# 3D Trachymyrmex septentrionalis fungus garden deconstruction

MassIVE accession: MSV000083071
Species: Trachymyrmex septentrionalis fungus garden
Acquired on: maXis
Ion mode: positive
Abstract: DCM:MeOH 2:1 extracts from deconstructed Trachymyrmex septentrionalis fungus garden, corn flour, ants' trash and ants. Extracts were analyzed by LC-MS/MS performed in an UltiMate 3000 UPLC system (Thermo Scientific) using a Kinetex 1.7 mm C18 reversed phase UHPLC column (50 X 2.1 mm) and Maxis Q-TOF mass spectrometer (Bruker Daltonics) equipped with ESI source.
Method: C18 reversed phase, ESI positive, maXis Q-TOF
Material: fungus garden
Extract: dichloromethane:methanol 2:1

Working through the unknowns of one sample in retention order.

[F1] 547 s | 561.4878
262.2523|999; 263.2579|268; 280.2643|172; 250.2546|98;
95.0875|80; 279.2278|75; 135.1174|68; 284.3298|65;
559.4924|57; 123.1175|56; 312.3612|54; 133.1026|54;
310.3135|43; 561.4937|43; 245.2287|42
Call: Best ion formula, uncertain: C36H65O4+. This spectrum alone may not be enough to confirm it. Some main peaks are unassigned, so the spectrum may be mixed.

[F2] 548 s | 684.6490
282.2788|999 C18H36NO+; 300.2891|421 C18H38NO2+; 264.2696|370 C18H34N+; 666.6389|306 C42H84NO4+ (loss of H2O);
283.2823|202; 265.2603|173; 667.6440|166; 648.6273|119 C42H82NO3+ (loss of 2 H2O);
252.2667|93; 384.3775|63; 649.6299|60; 301.2916|58;
668.6477|47; 341.3597|42; 270.2797|41 C17H36NO+
Call: A weak lead: Cer 42:0;O4, C42H85NO5, [M+H]+.

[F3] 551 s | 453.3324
187.0364|999 C9H8NaO3+; 300.3251|826; 301.3293|163; 188.0395|91;
282.3171|63
Call: Best ion formula, uncertain: C28H46NaO3+. A better scan would help confirm this.

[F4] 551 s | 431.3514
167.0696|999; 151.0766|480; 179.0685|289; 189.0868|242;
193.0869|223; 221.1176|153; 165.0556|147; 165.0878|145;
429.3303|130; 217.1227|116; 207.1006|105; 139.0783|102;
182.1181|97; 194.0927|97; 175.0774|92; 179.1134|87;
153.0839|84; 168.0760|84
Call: Best ion formula, uncertain: C28H47O3+.

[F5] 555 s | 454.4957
300.3253|999 C19H42NO+; 301.3288|200; 452.5153|143; 282.3142|78
Call: Best ion formula, uncertain: C30H64NO+.

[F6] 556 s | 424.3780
282.3146|999 C19H40N+; 408.4178|534; 338.3803|230 C23H48N+ (loss of C3H2O3); 409.4246|145;
364.3590|107 C24H46NO+ (loss of C2H4O2); 356.3803|105; 312.3330|96; 113.0606|94 C6H9O2+;
163.1472|87; 422.4691|80; 338.3380|79; 284.3321|78 C19H42N+;
352.3951|76 C24H50N+ (loss of C2O3); 268.2722|71; 123.1177|69 C9H15+; 354.3727|69 C23H48NO+ (loss of C3H2O2);
283.3162|62; 296.3278|62
Call: Best ion formula, uncertain: C26H50NO3+.

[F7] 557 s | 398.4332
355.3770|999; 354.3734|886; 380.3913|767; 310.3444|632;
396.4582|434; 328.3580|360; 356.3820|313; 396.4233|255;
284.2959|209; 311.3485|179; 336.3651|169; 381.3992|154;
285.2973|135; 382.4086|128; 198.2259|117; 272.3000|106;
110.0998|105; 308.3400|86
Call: Best ion formula, uncertain: C26H56NO+. A better scan would help confirm this. Some main peaks are unassigned, so the spectrum may be mixed.

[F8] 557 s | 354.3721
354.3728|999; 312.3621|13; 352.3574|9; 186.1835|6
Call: C23H48NO+; most likely C23H47NO as [M+H]+. No structure assigned.

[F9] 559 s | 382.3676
340.3573|999 C22H46NO+ (loss of C2H2O); 282.3154|401 C19H40N+; 341.3601|123; 283.3201|81;
380.3891|79; 338.3755|76; 130.1252|62; 326.3377|50;
380.4251|46; 327.3423|43; 296.3427|42
Call: Composition C24H48NO2+; not identified further. A better scan would help confirm this.

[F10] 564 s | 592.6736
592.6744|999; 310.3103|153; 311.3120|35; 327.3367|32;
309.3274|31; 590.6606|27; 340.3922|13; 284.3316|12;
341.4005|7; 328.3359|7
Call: Best ion formula, uncertain: C41H86N+.

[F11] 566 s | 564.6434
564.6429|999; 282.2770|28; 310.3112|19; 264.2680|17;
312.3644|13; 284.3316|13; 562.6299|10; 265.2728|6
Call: Composition C39H82N+; not identified further.

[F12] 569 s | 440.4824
310.3464|999 C21H44N+; 328.3572|758 C21H46NO+; 329.3588|276; 312.3667|233;
311.3589|200; 282.3174|145 C19H40N+; 338.3766|137; 352.3849|119;
325.3617|113; 284.3397|104; 438.4083|100; 128.1474|99;
312.9649|79; 267.1895|77; 324.3317|76; 95.0832|75;
324.3625|75 C22H46N+; 175.1326|74
Call: Best ion formula, uncertain: C29H62NO+.
Candidates, with the chance of each: 2-hydroxyethyl-methyl-octadecyl-octylazanium, CCCCCCCCCCCCCCCCCC[N+](C)(CCO)CCCCCCCC as [M]+, p=0.10 | 1-aminononacosan-2-ol, CCCCCCCCCCCCCCCCCCCCCCCCCCCC(O)CN as [M+H]+, p=0.03 | something else, p=0.87

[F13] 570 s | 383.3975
282.3163|999 C19H40N+; 383.3982|581 C24H51N2O+ precursor; 283.3197|258; 340.3901|95;
312.3222|94; 270.2817|86 C17H36NO+; 381.3961|64; 322.3481|59 C22H44N+ (loss of C2H7NO);
341.3612|57; 340.3535|53; 341.3932|51; 342.3664|49;
282.2780|44
Call: Best ion formula, uncertain: C24H51N2O+. A better scan would help confirm this.

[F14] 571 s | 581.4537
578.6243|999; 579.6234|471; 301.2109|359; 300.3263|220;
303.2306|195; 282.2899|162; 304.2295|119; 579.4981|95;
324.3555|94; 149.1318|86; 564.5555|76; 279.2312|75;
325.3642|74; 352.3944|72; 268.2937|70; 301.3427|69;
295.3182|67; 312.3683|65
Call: Composition C36H62NaO4+; not identified further. A better scan would help confirm this. Some main peaks are unassigned, so the spectrum may be mixed.

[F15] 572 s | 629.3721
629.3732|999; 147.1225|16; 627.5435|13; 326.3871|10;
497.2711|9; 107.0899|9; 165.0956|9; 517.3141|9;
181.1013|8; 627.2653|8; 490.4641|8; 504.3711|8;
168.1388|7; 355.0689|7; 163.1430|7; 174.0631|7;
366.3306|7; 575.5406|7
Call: Best ion formula, uncertain: C38H55NaO4P+. Another ion of the same compound would help confirm this.

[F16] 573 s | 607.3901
495.2644|999 C30H40O4P+; 439.2018|656 C26H32O4P+; 383.1401|332 C22H24O4P+; 551.3289|298 C34H48O4P+ (loss of C4H8);
496.2697|285; 440.2071|137; 327.0754|100; 604.6470|82;
267.2766|68; 352.3885|67; 552.3181|63; 323.3307|59 C22H43O+;
245.1916|47 C17H25O+; 384.1427|47; 298.3053|45; 497.2676|43;
325.2075|40
Call: C38H56O4P+; most likely C38H55O4P as [M+H]+. No structure assigned.
Candidates for C38H55O4P [M+H]+, with the chance of each: CC(C)(C)c1ccc(OP(=O)(Oc2ccc(C(C)(C)C)cc2C(C)(C)C)Oc2ccc(C(C)(C)C)cc2C(C)(C)C)cc1 (in silico), p=0.20 | something else, p=0.80

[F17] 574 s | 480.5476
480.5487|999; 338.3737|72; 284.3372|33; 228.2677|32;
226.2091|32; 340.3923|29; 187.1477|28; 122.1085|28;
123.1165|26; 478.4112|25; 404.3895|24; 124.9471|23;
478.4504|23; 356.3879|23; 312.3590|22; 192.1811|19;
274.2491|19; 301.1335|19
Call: Best ion formula, uncertain: C33H70N+. A better scan would help confirm this.

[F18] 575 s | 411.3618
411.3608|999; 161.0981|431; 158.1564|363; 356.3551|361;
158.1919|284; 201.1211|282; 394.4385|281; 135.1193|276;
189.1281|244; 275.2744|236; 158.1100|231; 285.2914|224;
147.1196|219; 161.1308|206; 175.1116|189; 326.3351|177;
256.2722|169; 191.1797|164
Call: Best ion formula, uncertain: C29H47O+.

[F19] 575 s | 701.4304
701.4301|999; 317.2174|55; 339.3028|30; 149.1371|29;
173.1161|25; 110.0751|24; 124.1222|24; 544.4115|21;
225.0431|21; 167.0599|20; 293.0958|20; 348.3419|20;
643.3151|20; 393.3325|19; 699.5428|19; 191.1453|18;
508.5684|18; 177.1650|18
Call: Best ion formula, uncertain: C42H63NaO5P+. Another ion of the same compound would help confirm this.

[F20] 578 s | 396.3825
310.3462|999 C21H44N+ (loss of C4H6O2); 311.3480|192; 328.3564|186 C21H46NO+ (loss of C4H4O); 354.3673|134;
394.4021|67; 272.2922|63; 282.3170|56 C19H40N+; 340.3519|49
Call: Best ion formula, uncertain: C25H50NO2+. A better scan would help confirm this.

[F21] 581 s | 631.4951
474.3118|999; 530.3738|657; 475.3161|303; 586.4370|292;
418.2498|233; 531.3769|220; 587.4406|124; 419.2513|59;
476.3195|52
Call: Best ion formula, uncertain: C37H68NaO6+. A better scan would help confirm this. Some main peaks are unassigned, so the spectrum may be mixed.

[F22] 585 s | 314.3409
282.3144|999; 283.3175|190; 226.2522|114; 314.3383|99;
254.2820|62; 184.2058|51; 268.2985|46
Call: Best ion formula, uncertain: C20H44NO+. A better scan would help confirm this.

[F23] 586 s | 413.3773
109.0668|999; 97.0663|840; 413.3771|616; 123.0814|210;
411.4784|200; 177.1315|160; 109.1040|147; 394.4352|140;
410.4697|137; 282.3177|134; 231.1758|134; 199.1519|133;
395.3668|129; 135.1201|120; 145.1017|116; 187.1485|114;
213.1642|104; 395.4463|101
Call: Composition C29H49O+; not identified further. A better scan would help confirm this. Some main peaks are unassigned, so the spectrum may be mixed.

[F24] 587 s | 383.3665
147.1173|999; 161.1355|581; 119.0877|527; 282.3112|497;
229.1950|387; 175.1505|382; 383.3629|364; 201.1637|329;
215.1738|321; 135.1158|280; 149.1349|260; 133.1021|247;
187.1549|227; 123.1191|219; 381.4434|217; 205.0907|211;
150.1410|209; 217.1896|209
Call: Best ion formula, uncertain: C28H47+.

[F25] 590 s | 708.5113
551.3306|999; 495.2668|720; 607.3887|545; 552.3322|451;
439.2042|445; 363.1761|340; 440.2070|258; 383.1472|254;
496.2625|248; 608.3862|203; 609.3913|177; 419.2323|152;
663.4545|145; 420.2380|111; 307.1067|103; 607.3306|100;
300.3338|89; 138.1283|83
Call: Precursor loses C2H7N to 663.4545. Fragments with one fitting formula: 138.1283 C9H16N+.
